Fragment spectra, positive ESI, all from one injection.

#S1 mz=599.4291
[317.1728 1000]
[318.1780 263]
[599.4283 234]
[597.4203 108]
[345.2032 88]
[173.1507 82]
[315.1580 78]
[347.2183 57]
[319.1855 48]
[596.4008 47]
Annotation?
Ion formula probably C35H60NaO6+. Confidence 0.57. Elutes at 492 s.
Annotated peaks: 345.2032: C19H30NaO4+ | 347.2183: C19H32NaO4+ | 599.4283: precursor

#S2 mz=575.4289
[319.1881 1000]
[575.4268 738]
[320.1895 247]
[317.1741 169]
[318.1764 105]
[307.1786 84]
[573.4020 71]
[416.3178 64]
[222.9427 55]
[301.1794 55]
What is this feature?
Ion formula probably C35H59O6+. Elutes at 500 s.

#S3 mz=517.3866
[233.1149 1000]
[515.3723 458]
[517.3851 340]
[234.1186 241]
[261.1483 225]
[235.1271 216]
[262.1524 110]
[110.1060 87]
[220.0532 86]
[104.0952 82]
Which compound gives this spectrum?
Ion C30H54NaO5+, likely [M+Na]+ of C30H54O5; structure open. A better scan would help confirm this. Confidence 0.92. Elutes at 472 s.
Annotated peaks: 233.1149: C12H18NaO3+ | 261.1483: C16H21O3+ | 517.3851: precursor

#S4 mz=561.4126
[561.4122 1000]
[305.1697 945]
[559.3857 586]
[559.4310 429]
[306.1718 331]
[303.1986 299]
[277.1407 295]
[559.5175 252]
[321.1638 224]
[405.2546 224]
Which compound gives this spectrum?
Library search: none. Formula: undetermined. Elutes at 493 s.

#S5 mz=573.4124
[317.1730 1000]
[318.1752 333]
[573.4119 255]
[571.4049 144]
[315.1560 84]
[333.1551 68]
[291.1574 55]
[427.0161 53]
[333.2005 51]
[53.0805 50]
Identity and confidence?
Ion C33H58NaO6+, likely [M+Na]+ of C33H58O6; structure open. A better scan would help confirm this. Confidence 0.84. Elutes at 487 s.
Annotated peaks: 315.1560: C17H24NaO4+ | 317.1730: C17H26NaO4+ | 573.4119: precursor

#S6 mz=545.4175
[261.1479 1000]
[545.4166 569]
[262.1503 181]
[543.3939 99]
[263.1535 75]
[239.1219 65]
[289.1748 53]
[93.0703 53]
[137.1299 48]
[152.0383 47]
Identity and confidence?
Ion C32H58NaO5+, likely [M+Na]+ of C32H58O5; structure open. A better scan would help confirm this. Confidence 0.82. Elutes at 503 s.
Annotated peaks: 93.0703: C7H9+ | 261.1479: C16H21O3+ | 545.4166: precursor

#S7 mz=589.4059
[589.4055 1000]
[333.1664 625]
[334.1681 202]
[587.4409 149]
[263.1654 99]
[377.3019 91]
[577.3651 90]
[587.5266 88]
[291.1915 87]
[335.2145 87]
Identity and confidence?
Ion formula probably C35H57O7+. A better scan would help confirm this. Elutes at 472 s.

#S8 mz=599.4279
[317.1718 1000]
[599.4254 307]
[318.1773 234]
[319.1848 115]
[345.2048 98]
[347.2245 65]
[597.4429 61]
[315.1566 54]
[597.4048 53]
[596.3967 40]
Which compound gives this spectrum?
Ion formula probably C35H60NaO6+. Confidence 0.59. Elutes at 498 s.
Annotated peaks: 315.1566: C17H24NaO4+ | 317.1718: C17H26NaO4+ | 599.4254: precursor

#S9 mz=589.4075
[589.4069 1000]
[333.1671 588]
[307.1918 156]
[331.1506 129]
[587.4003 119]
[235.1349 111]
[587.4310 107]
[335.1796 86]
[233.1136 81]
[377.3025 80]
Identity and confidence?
Ion formula probably C35H57O7+. A better scan would help confirm this. Elutes at 474 s.

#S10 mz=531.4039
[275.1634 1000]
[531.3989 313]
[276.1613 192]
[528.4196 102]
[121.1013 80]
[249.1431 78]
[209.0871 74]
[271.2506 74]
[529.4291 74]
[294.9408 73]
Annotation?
Ion formula probably C33H55O5+. Confidence 0.89. Elutes at 495 s.
Annotated peaks: 121.1013: C9H13+ | 275.1634: C17H23O3+

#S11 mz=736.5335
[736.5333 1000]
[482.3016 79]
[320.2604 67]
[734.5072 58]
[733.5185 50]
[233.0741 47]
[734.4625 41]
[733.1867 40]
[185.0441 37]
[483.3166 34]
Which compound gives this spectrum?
Composition C40H75NNaO9+; not identified further. This ion alone may not settle the call. Elutes at 485 s.

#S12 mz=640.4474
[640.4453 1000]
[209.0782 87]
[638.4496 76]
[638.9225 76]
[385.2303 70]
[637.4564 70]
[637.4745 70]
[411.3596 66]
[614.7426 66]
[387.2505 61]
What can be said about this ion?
Ion formula probably C37H64NNaO4P+. A better scan would help confirm this. Elutes at 497 s.

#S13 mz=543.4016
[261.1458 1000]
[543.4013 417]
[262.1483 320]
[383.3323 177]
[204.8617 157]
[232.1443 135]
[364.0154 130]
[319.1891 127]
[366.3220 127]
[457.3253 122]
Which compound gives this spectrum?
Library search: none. Formula: undetermined. Elutes at 480 s.

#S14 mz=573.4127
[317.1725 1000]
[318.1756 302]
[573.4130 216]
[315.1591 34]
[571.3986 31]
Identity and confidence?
Ion C33H58NaO6+, likely [M+Na]+ of C33H58O6; structure open. Confidence 0.88. Elutes at 489 s.
Annotated peaks: 317.1725: C17H26NaO4+ | 573.4130: precursor

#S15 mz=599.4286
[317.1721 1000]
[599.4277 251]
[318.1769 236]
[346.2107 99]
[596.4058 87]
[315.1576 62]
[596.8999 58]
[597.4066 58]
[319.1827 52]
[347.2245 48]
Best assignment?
Ion formula probably C35H60NaO6+. Confidence 0.59. Elutes at 494 s.
Annotated peaks: 317.1721: C17H26NaO4+ | 599.4277: precursor

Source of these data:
Organism listed for the study: Homo sapiens
Instrument: maXis
Study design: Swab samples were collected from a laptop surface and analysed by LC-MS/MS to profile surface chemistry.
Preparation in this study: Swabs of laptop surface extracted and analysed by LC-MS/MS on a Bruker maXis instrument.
Sample metadata: setting: laptop surface; material: laptop surface swab
Title: laptop v3
Repository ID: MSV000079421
